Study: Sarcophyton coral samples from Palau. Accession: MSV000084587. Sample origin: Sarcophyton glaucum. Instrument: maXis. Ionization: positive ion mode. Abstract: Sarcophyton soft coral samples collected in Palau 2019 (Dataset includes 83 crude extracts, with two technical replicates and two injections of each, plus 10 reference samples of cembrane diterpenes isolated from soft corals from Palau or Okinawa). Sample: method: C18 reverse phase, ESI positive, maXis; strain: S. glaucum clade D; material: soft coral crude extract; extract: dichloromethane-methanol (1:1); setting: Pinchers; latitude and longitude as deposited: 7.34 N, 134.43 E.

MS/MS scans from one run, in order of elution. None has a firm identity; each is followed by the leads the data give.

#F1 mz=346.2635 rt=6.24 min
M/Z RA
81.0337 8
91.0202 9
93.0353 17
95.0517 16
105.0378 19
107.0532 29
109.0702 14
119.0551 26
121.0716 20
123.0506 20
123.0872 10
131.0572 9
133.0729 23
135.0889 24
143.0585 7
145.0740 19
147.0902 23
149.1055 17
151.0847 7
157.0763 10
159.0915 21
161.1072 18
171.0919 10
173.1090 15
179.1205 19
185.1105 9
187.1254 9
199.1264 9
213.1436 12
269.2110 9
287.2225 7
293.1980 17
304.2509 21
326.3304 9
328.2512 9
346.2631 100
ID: Precursor loses H2O to 328.2512. Fragments with one fitting formula: 81.0337 C5H5O+.

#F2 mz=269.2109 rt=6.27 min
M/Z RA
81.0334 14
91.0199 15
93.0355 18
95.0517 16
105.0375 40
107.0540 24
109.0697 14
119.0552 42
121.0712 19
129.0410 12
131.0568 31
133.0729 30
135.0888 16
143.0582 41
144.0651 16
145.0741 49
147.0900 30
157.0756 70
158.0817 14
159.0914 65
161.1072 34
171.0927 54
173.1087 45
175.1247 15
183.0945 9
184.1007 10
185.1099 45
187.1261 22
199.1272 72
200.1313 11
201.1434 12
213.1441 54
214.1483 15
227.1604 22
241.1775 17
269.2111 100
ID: Fragments with one fitting formula: 81.0334 C5H5O+.

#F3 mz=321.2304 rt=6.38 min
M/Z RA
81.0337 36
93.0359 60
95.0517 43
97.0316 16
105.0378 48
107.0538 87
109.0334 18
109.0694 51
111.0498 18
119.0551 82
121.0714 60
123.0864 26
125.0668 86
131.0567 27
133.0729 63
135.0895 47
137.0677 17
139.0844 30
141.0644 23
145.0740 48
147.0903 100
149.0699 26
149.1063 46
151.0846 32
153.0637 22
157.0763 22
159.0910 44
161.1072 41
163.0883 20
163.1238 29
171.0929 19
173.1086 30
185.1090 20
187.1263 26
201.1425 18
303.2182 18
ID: Precursor loses H2O to 303.2182. Fragments with one fitting formula: 157.0763 C10H9N2+, 81.0337 C5H5O+.

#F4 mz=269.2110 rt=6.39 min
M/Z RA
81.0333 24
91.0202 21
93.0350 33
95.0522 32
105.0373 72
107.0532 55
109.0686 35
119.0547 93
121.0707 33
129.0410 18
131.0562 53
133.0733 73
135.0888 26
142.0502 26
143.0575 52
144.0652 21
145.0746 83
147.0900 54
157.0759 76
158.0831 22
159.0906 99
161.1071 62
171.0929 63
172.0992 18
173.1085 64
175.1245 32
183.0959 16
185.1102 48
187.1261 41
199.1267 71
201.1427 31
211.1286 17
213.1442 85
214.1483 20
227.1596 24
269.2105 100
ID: Fragments with one fitting formula: 81.0333 C5H5O+.

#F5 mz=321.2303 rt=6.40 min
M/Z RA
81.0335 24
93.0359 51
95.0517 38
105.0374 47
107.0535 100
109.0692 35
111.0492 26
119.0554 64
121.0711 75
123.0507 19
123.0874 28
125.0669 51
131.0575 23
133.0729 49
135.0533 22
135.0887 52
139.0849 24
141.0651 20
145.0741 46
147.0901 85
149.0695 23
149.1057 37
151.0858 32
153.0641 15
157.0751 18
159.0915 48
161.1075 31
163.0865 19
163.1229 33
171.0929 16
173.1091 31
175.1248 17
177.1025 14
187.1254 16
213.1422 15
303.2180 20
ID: Precursor loses H2O to 303.2180. Fragments with one fitting formula: 163.1229 C10H15N2+, 81.0335 C5H5O+.

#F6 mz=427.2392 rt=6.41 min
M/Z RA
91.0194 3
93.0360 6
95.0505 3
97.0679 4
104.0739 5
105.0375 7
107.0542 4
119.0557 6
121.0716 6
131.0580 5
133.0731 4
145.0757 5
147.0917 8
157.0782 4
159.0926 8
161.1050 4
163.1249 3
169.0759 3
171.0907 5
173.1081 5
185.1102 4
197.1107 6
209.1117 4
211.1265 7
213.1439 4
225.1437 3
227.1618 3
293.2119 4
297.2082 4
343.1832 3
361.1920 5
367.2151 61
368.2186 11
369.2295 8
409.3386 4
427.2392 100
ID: Fragments with one fitting formula: 145.0757 C9H9N2+.

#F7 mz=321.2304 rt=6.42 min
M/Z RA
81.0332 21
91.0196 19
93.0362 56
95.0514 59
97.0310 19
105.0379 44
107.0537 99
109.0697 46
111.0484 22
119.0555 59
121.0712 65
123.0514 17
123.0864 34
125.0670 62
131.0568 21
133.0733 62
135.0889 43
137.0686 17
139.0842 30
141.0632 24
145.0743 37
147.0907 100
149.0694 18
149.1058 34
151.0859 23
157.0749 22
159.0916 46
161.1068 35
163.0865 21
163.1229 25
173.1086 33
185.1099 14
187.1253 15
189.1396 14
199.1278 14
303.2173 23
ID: Fragments with one fitting formula: 163.1229 C10H15N2+, 81.0332 C5H5O+.

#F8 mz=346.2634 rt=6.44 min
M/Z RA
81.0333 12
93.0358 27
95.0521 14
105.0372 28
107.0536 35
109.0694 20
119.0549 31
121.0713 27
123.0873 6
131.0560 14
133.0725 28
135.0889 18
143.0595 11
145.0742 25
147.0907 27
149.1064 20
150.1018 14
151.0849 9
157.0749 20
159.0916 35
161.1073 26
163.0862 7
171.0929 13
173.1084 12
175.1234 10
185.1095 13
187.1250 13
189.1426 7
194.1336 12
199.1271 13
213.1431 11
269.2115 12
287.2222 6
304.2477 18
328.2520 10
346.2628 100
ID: Precursor loses H2O to 328.2520. Fragments with one fitting formula: 81.0333 C5H5O+.

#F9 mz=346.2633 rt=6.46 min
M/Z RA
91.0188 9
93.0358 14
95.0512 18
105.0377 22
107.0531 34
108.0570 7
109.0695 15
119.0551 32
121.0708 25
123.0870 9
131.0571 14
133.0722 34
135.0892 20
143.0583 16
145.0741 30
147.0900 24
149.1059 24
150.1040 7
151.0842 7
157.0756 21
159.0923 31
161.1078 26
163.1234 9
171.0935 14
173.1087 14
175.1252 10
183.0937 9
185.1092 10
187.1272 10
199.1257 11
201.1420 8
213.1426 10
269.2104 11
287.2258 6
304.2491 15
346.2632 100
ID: Unknown.

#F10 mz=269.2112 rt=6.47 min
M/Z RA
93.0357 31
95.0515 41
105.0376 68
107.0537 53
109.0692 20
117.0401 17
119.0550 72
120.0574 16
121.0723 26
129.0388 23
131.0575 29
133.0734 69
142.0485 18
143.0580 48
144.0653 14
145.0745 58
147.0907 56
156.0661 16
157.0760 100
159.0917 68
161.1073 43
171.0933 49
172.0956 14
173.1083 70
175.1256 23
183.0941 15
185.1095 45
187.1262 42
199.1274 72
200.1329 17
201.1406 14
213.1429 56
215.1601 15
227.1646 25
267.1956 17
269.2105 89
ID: Precursor loses C3H6 to 227.1646.

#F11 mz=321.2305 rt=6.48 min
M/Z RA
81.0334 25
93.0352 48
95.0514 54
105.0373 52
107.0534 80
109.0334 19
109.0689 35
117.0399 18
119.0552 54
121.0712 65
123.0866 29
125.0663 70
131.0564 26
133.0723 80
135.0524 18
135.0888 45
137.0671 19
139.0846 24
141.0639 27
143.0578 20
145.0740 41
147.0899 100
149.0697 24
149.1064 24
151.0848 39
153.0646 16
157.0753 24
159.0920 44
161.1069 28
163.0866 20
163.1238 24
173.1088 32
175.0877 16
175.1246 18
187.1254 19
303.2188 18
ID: Precursor loses H2O to 303.2188. Fragments with one fitting formula: 81.0334 C5H5O+.

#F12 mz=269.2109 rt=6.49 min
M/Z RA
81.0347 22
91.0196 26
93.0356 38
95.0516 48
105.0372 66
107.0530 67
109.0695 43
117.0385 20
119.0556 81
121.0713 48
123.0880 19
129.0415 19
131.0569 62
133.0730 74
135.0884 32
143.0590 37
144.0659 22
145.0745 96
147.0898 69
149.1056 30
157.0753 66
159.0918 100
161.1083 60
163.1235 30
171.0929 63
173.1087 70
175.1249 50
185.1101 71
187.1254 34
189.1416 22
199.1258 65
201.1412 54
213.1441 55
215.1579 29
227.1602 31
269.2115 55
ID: Unknown.

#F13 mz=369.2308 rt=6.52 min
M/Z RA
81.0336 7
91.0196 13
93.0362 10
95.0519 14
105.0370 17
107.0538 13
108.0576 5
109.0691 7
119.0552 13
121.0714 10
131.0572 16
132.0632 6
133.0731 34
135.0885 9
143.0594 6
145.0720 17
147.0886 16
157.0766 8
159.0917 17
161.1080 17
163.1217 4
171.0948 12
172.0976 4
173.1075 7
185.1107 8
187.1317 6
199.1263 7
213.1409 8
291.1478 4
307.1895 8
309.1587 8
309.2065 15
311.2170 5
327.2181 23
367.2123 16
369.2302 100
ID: Fragments with one fitting formula: 157.0766 C10H9N2+, 81.0336 C5H5O+.

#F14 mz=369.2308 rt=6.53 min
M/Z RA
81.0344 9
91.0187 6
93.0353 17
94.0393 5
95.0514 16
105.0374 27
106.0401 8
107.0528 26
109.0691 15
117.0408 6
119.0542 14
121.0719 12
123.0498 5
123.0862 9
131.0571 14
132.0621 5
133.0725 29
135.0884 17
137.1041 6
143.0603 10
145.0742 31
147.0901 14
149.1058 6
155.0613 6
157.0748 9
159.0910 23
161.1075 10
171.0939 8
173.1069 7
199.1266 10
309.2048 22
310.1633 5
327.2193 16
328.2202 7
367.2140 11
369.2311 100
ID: Precursor loses C2H2O to 327.2193. Fragments with one fitting formula: 143.0603 C9H7N2+.

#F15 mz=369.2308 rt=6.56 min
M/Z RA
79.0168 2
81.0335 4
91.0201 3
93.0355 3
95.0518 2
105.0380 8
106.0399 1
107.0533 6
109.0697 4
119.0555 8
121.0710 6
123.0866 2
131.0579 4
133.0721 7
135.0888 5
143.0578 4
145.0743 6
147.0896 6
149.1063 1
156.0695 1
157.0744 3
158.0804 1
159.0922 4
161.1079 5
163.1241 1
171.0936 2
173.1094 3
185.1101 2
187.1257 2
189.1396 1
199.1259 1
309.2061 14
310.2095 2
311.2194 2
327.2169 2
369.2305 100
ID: Fragments with one fitting formula: 81.0335 C5H5O+.
